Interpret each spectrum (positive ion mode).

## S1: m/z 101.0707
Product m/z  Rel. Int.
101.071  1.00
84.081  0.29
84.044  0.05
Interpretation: Ion formula probably C4H9N2O+. RT = 9.7 min

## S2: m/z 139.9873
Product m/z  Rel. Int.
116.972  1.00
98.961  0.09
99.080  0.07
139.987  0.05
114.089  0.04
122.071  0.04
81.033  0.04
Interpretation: Reads as inorganic or metal-containing ion. This scan alone may not settle the call. RT = 9.7 min

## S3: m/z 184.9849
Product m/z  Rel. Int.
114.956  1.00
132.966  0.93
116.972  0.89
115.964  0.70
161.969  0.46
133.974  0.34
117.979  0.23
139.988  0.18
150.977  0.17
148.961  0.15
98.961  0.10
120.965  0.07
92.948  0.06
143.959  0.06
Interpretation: Reads as inorganic or metal-containing ion. RT = 9.6 min

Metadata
Organism or sample type: Homo sapiens
Mass spectrometer: Q Exactive
Study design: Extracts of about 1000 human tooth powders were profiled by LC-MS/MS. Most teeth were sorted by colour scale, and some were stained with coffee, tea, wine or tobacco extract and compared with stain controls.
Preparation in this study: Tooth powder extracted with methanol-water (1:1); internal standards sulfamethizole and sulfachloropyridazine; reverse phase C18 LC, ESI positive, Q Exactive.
Extract: methanol-water (1:1)
Method: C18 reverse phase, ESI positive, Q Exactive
Material: tooth powder
Clinical group: no disease reported
Title: phase2 1000 teeth
